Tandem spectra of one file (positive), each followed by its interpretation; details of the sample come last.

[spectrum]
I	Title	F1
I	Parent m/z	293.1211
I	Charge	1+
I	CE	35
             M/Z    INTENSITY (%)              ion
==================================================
         293.121              100 C11H18N4NaO4+ precursor
         263.850                1
         248.100                3  C10H15N3NaO3+
         208.105                1   C8H15N3NaO2+
         127.959                1
         120.932                1
         119.124                1
          87.044                1        C4H7O2+
ID: Best ion formula, uncertain: C11H18N4NaO4+. A better scan would help confirm this. Elutes at 287 s.

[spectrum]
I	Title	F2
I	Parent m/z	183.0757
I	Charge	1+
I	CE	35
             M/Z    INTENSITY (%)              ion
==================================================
         123.091                9
         113.963                7
          70.065              100         C4H8N+
          68.909                5
          66.977                5
ID: C8H11N2O3+; most likely C8H10N2O3 as [M+H]+. No structure assigned. Elutes at 289 s.
Possible structures for C8H10N2O3 [M+H]+ (probability): 25% 2-[(2S)-pyrrolidin-2-yl]-1,3-oxazole-4-carboxylic acid, O=C(O)c1coc(C2CCCN2)n1 | 75% none of these

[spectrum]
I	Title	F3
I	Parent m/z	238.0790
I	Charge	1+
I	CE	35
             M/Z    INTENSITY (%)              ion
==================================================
         238.079              100 C8H13N3NaO4+ precursor
         195.189                5
         194.089               10   C7H13N3NaO2+
         121.967                5
          99.088                5
          96.054                5
          81.004                4
ID: Best ion formula, uncertain: C8H13N3NaO4+. A better scan would help confirm this. Elutes at 286 s.

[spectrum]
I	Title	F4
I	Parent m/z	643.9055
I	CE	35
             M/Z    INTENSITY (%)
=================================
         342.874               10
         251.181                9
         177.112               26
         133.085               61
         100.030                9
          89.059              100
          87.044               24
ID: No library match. No formula scored well. The spectrum may be mixed. Elutes at 291 s.

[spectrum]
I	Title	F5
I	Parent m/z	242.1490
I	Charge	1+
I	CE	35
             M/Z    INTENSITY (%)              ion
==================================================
         242.149              100 C11H20N3O3+ precursor
         157.830                7
         100.112               72        C6H14N+
          87.055               11       C3H7N2O+
          70.065               17         C4H8N+
          68.996                6         C3HO2+
          57.048                6
ID: C11H20N3O3+; most likely C11H19N3O3 as [M+H]+. No structure assigned. A better scan would help confirm this. Elutes at 283 s.

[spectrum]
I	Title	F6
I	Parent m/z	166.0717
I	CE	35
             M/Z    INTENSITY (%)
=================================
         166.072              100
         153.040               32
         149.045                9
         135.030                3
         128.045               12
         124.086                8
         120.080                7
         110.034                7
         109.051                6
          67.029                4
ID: C6H8N5O+; most likely C6H7N5O as [M+H]+. No structure assigned. Elutes at 288 s.

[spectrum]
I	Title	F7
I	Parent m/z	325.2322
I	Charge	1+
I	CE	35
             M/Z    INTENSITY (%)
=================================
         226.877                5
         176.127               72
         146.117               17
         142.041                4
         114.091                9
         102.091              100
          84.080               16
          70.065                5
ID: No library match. Candidate ion formulas, none certain: C14H33N2O6+ 0.43. Elutes at 291 s.

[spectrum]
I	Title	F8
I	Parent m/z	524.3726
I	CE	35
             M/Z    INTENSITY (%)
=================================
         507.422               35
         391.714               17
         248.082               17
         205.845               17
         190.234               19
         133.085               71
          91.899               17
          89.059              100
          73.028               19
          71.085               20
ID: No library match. No formula scored well. The spectrum may be mixed. Elutes at 289 s.

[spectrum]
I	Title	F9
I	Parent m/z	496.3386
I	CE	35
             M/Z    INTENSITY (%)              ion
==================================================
         496.338               57 C24H51NO7P+ precursor
         357.962               22
         351.722               24
         283.174              100
         184.073               46     C5H15NO4P+
         177.111               29
         133.085               49
         124.162               22
         104.106               44       C5H14NO+
          89.059               60
ID: Ion formula C24H51NO7P+; adduct and structure open. The spectrum may be mixed. Elutes at 283 s.

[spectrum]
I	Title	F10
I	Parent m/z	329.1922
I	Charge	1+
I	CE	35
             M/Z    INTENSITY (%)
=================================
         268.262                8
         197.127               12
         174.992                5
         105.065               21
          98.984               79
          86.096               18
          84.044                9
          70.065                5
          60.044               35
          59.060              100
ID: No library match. No formula scored well. The spectrum may be mixed. Elutes at 287 s.

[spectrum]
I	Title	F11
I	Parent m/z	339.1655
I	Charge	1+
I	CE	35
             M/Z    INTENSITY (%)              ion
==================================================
         323.289               32
         178.916               31
         173.092               50     C7H13N2O3+
         167.081               67     C8H11N2O2+
         139.086               85      C7H11N2O+
         116.070              100      C5H10NO2+
         111.091               39       C6H11N2+
         109.109               30
          70.065               39         C4H8N+
ID: C15H23N4O5+; most likely C15H22N4O5 as [M+H]+. No structure assigned. Elutes at 289 s.

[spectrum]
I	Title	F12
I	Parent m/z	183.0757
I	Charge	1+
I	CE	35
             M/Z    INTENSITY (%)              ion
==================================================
         165.102                9
         137.107                8
         113.963               14
         105.925                6
          88.001                6
          70.065              100         C4H8N+
ID: Ion formula C8H11N2O3+; adduct and structure open. A better scan would help confirm this. Elutes at 285 s.
Possible structures for C8H10N2O3 [M+H]+ (probability): 12% 2-[(2S)-pyrrolidin-2-yl]-1,3-oxazole-4-carboxylic acid, O=C(O)c1coc(C2CCCN2)n1 | 88% none of these

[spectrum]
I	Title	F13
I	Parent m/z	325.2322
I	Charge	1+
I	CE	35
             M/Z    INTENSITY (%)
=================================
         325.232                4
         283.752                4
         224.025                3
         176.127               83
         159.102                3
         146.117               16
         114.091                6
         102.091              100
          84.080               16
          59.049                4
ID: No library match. Candidate ion formulas, none certain: C14H33N2O6+ 0.37. Elutes at 288 s.

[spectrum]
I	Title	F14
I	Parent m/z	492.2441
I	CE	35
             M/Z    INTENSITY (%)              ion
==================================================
         447.223                6
         429.212               15    C22H29N4O5+
         312.154                7    C14H22N3O5+
         225.122                7    C11H17N2O3+
         223.107               17    C11H15N2O3+
         205.096                6    C11H13N2O2+
         197.127                8    C10H17N2O2+
         136.075              100       C8H10NO+
          89.059                9        C4H9O2+
          86.096                7        C5H12N+
ID: C23H34N5O7+; most likely C23H33N5O7 as [M+H]+. No structure assigned. Elutes at 288 s.
Possible structures for C23H33N5O7 [M+H]+ (probability): 14% CC(C)CC(NC(=O)C1CCC(=O)N1)C(=O)NC(CO)C(=O)NC(Cc1ccc(O)cc1)C(N)=O (in silico) | 86% none of these

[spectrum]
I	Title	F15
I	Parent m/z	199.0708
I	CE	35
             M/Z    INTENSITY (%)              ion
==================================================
         183.028                7
         127.086               45      C6H11N2O+
         110.059               13        C6H8NO+
         100.075               23       C5H10NO+
          98.059               39        C5H8NO+
          74.096              100
          72.044               10        C3H6NO+
          70.065               20         C4H8N+
          55.054               17          C4H7+
          55.018               17         C3H3O+
ID: Ion formula C8H11N2O4+; adduct and structure open. This ion alone may not settle the call. Elutes at 284 s.

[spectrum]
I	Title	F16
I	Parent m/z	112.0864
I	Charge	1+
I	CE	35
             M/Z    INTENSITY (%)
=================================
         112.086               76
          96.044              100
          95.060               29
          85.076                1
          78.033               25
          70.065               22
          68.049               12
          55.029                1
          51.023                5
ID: Ion formula C5H10N3+; adduct and structure open. Possibly formed in the source. Elutes at 290 s.

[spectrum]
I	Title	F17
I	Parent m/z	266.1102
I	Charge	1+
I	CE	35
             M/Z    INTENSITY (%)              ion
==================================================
         179.113               40
         112.867               31
          99.131               31
          98.060               40        C5H8NO+
          77.870               33
          70.065              100         C4H8N+
ID: C10H17N3NaO4+; most likely C10H17N3O4 as [M+Na]+. No structure assigned. Likely class: Carboxylic acids and derivatives. This ion alone may not settle the call. Elutes at 280 s.

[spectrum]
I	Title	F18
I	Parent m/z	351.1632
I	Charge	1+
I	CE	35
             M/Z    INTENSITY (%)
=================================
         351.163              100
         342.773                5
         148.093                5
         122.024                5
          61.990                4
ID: Ion formula C14H24N4NaO5+; adduct and structure open. This ion alone may not settle the call. Elutes at 289 s.

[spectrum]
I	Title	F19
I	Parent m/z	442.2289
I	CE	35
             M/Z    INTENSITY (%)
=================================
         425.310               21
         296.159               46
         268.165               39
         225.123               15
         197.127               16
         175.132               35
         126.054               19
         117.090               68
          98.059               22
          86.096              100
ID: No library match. No formula scored well. The spectrum may be mixed. Elutes at 288 s.

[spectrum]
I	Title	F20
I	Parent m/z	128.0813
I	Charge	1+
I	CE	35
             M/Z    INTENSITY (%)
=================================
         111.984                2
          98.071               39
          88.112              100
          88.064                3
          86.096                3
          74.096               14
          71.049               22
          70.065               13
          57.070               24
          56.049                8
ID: Best ion formula, uncertain: C5H10N3O+. Much of the strong signal is not assigned to this ion. Elutes at 290 s.

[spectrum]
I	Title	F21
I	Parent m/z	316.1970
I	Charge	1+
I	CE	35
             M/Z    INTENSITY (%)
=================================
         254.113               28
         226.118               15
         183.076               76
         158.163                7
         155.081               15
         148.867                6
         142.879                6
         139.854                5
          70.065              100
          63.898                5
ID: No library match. No formula scored well. Elutes at 286 s.

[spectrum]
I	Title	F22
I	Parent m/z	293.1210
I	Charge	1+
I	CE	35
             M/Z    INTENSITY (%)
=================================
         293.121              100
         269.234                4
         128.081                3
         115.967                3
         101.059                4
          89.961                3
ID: Best ion formula, uncertain: C11H18N4NaO4+. A better scan would help confirm this. Elutes at 291 s.

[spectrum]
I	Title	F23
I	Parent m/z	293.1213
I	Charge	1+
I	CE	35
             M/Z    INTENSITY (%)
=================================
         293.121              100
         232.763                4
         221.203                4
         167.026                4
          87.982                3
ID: Best ion formula, uncertain: C11H18N4NaO4+. A better scan would help confirm this. Elutes at 281 s.

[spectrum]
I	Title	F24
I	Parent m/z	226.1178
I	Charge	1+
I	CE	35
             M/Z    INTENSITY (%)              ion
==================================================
         226.117                8 C10H16N3O3+ precursor
         186.916                7
         140.966                7
         112.075                7       C6H10NO+
         101.907                7
          70.065              100         C4H8N+
ID: Best ion formula, uncertain: C10H16N3O3+. Elutes at 289 s.

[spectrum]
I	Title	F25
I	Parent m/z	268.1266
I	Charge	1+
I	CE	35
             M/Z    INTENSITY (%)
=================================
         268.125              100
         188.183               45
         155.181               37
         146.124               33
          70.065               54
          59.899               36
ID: Best ion formula, uncertain: C10H19N3NaO4+. This ion alone may not settle the call. Elutes at 283 s.

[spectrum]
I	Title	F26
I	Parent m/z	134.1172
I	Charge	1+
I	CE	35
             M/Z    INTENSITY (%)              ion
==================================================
         134.117               39 C6H16NO2+ precursor
          86.096              100        C5H12N+
          73.064               11         C4H9O+
          62.060               75        C2H8NO+
ID: C6H16NO2+; most likely C6H15NO2 as [M+H]+. No structure assigned. Elutes at 282 s.
Possible structures for C6H15NO2 [M+H]+ (probability): 12% CC(C)(CO)[N+](C)(C)[O-] (in silico) | 3% 2-[ethyl(hydroxy)amino]-2-methylpropan-1-ol, CCN(O)C(C)(C)CO | 85% none of these

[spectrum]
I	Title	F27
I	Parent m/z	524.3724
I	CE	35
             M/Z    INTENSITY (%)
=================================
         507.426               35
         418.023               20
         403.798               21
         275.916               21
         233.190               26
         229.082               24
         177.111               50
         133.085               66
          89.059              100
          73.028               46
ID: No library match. No formula scored well. The spectrum may be mixed. Elutes at 283 s.

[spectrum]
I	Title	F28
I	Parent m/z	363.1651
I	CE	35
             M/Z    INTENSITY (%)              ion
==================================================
         363.162               35 C17H23N4O5+ precursor
         212.175               12
         157.109               11
         138.032               10
         131.081              100     C5H11N2O2+
         120.080               64        C8H10N+
          86.060               74        C4H8NO+
          82.893               13
          77.983                9
ID: C17H23N4O5+; most likely C17H22N4O5 as [M+H]+. No structure assigned. Elutes at 288 s.
Possible structures for C17H22N4O5 [M+H]+ (probability): 14% NC(=O)C1CC(O)CN1C(=O)C(Cc1ccccc1)NC(=O)CNC=O (in silico) | 86% none of these

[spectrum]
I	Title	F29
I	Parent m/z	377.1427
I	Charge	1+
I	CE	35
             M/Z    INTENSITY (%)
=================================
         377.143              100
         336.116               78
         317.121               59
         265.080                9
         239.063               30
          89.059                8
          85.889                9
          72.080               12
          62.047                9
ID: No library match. No formula scored well. Neutral losses: C2H4O2 to 317.121. Elutes at 285 s.

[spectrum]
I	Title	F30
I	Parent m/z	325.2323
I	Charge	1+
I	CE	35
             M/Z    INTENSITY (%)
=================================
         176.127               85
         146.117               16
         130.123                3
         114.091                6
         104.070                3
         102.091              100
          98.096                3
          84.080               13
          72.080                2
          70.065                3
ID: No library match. Candidate ion formulas, none certain: C14H33N2O6+ 0.54. If C14H33N2O6+: assigned ions: 176.127 C8H18NO3+, 146.117 C7H16NO2+, 114.091 C6H12NO+, 102.091 C5H12NO+, 84.080 C5H10N+. Elutes at 284 s.

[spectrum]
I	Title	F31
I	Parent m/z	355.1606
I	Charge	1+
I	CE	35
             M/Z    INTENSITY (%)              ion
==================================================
         337.150               16    C15H21N4O5+
         296.122               13    C13H18N3O5+
         232.960                7
         181.060               13      C8H9N2O3+
         157.096               52     C7H13N2O2+
         142.049               20       C6H8NO3+
         115.086               20      C5H11N2O+
         114.054               25       C5H8NO2+
          86.060               14        C4H8NO+
          70.065              100         C4H8N+
ID: Best ion formula, uncertain: C15H23N4O6+. Elutes at 285 s.

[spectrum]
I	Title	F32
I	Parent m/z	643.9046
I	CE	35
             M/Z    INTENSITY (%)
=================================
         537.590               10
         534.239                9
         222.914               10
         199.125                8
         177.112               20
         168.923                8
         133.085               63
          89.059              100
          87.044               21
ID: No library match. No formula scored well. The spectrum may be mixed. Elutes at 282 s.

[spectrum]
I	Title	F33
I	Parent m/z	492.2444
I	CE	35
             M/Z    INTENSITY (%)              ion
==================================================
         447.223                8    C22H31N4O6+
         429.212               11    C22H29N4O5+
         312.154                7    C14H22N3O5+
         225.122                9    C11H17N2O3+
         223.107               21    C11H15N2O3+
         205.096                7    C11H13N2O2+
         197.128               10    C10H17N2O2+
         181.096                6     C9H13N2O2+
         136.075              100       C8H10NO+
          89.059                7        C4H9O2+
ID: C23H34N5O7+; most likely C23H33N5O7 as [M+H]+. No structure assigned. Likely class: Polypeptides. Elutes at 285 s.
Possible structures for C23H33N5O7 [M+H]+ (probability): 14% CC(C)CC(NC(=O)C1CCC(=O)N1)C(=O)NC(CO)C(=O)NC(Cc1ccc(O)cc1)C(N)=O (in silico) | 86% none of these

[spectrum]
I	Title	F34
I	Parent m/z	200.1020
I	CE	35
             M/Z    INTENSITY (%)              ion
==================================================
         183.114               33
         167.012               32
         136.001               32
         126.055               32       C6H8NO2+
          75.099               41
          74.096               49        C4H12N+
          70.065               67         C4H8N+
          57.070              100          C4H9+
          55.017               34         C3H3O+
          54.917               33
ID: Best ion formula, uncertain: C8H14N3O3+. The spectrum may be mixed. Elutes at 283 s.

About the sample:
Species: Homo sapiens
Acquired on: Obitrap ID-X Tribrid
Study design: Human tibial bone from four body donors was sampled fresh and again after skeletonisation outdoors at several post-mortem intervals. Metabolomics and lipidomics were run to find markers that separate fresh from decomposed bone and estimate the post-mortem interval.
Decomposition stage: Fresh
Time: 2-10 days (fresh, pre-placement)
Method: HILIC, positive ESI, metabolomics
Clinical group: deceased body donor
Material: tibial bone
Data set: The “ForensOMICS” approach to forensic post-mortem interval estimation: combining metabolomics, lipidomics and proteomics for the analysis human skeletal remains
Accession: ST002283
